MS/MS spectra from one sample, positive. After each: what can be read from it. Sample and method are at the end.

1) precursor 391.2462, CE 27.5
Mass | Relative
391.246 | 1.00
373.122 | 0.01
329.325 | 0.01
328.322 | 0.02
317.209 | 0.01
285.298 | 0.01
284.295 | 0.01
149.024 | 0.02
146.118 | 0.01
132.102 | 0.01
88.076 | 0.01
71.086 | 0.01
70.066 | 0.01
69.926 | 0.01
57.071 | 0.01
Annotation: By mass alone: 146.118 C7H16NO2+, 132.102 C6H14NO2+. No formula scored well. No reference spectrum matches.

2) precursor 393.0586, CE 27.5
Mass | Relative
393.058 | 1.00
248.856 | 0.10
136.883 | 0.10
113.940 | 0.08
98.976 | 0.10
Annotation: Reads as inorganic or metal-containing ion.

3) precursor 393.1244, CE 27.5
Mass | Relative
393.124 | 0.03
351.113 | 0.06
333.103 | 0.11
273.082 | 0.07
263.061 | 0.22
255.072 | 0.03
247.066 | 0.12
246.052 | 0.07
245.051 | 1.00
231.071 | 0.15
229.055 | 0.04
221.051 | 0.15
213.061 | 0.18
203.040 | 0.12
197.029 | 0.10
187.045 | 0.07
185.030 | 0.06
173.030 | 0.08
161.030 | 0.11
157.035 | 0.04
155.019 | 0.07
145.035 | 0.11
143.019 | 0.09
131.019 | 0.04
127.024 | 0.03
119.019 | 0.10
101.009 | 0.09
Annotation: Mass differences fit C2H4O2 to 333.103, C6H10O4 to 247.066, C6H10O5 to 231.071, C6H12O6 to 213.061. No formula scored well. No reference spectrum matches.

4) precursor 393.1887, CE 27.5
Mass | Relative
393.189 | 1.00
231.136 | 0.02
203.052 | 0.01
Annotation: Ion C19H30NaO7+, likely [M+Na]+ of C19H30O7; structure open.
Peaks: 393.189 precursor; 231.136 C13H20NaO2+; 203.052 C6H12NaO6+
Chance of each structure for C19H30O7 [M+Na]+: CC(=O)C=CC1C(C)=CC(OC2OC(CO)C(O)C(O)C2O)CC1(C)C 0.09; CC1CCC(C(C)C)C2(OC3OC(CO)C(O)C(O)C3O)CC(=O)C=C12 (in silico) 0.03; other 0.88

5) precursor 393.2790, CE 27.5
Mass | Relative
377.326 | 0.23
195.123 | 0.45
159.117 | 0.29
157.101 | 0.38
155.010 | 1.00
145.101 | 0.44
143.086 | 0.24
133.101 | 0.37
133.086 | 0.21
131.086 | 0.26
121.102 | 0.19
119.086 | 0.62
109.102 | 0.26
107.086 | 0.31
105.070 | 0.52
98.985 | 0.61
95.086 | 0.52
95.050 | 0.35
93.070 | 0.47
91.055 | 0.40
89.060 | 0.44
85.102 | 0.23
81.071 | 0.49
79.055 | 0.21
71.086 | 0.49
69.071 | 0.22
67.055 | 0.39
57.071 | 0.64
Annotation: By mass alone: 159.117 C12H15+, 157.101 C12H13+, 145.101 C11H13+, 143.086 C11H11+, 133.101 C10H13+, 133.086 C6H13O3+, 131.086 C10H11+, 121.102 C9H13+, 119.086 C9H11+, 109.102 C8H13+, 107.086 C8H11+, 105.070 C8H9+, 95.086 C7H11+, 95.050 C6H7O+, 93.070 C7H9+. Possible markers: 133.086 (polyethylene glycol unit). No formula scored well. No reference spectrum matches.

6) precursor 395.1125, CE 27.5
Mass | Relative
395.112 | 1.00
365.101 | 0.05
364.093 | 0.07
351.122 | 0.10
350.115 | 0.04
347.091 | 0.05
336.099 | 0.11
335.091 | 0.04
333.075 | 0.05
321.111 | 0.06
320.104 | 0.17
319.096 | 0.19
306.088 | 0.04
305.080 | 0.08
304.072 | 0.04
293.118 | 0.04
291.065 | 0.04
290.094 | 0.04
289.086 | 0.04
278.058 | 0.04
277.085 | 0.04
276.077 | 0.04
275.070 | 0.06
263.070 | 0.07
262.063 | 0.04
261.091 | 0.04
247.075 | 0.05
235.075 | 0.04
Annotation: [M+H]+ of C22H18O7; a weak lead is Justicidin A, COc1cc2c(OC)c3c(c(-c4ccc5c(c4)OCO5)c2cc1OC)C(=O)OC3 or something close to it. Class: Arylnaphthalene lignans.
Peaks: 395.112 precursor; 365.101 C21H17O6+ (loss of CH2O); 364.093 C21H16O6+•; 351.122 C21H19O5+ (loss of CO2); 350.115 C21H18O5+•; 347.091 C21H15O5+ (loss of CH4O2); 336.099 C20H16O5+•; 335.091 C20H15O5+ (loss of C2H4O2); 333.075 C20H13O5+ (loss of C2H6O2); 321.111 C20H17O4+ (loss of C2H2O3); 320.104 C20H16O4+•; 319.096 C20H15O4+ (loss of C2H4O3); 306.088 C19H14O4+•; 305.080 C19H13O4+ (loss of C3H6O3); 304.072 C19H12O4+•; 293.118 C19H17O3+; 291.065 C18H11O4+; 290.094 C19H14O3+•; 289.086 C19H13O3+; 278.058 C17H10O4+•; 277.085 C18H13O3+; 276.077 C18H12O3+•; 275.070 C18H11O3+; 263.070 C17H11O3+; 262.063 C17H10O3+•; 261.091 C18H13O2+; 247.075 C17H11O2+; 235.075 C16H11O2+
Chance of each structure for C22H18O7 [M+H]+: Justicidin A, COc1cc2c(OC)c3c(c(-c4ccc5c(c4)OCO5)c2cc1OC)C(=O)OC3 0.22; Justicidin C, COc1cc2c(OC)c3c(c(-c4ccc5c(c4)OCO5)c2cc1OC)COC3=O 0.05; COc1cc2cc3c(c(-c4ccc5c(c4)OCO5)c2c(OC)c1OC)C(=O)OC3 0.05; COc1cc2c(-c3ccc4c(c3)OCO4)c3c(cc2c(OC)c1OC)C(=O)OC3 0.04; Chaihunaphthone, COc1cc2cc3c(c(-c4ccc5c(c4)OCO5)c2c(OC)c1OC)COC3=O 0.04; other 0.60

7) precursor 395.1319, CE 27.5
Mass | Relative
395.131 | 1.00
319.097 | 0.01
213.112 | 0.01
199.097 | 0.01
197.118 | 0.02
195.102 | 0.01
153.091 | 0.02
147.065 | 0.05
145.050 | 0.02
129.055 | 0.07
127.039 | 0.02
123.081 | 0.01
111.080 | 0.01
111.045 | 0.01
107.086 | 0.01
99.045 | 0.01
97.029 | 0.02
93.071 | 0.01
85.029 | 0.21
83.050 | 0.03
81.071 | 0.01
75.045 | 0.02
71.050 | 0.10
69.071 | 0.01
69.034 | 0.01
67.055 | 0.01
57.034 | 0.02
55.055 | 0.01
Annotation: By mass alone: 153.091 C9H13O2+, 147.065 C6H11O4+, 145.050 C6H9O4+, 129.055 C6H9O3+, 127.039 C6H7O3+, 111.045 C6H7O2+, 107.086 C8H11+. No formula scored well. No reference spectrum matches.

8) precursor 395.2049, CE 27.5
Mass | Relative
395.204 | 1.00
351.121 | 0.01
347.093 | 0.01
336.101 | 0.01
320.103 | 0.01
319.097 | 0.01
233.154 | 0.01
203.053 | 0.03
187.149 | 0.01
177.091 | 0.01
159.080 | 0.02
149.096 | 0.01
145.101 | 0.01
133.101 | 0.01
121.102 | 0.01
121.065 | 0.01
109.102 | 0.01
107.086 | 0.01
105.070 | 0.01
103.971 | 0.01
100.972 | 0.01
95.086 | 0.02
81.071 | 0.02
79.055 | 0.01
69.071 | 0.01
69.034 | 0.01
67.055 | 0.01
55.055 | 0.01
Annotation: By mass alone: 149.096 C10H13O+, 145.101 C11H13+, 133.101 C10H13+, 121.102 C9H13+, 121.065 C8H9O+, 109.102 C8H13+, 107.086 C8H11+, 105.070 C8H9+. No formula scored well. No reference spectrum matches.

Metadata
Study organism: Bergenia purpurascens
Mass spectrometer: Q Exactive
Title: Reference metabolome of Bergenia purpurascens, several tissues, redundant spectra removed
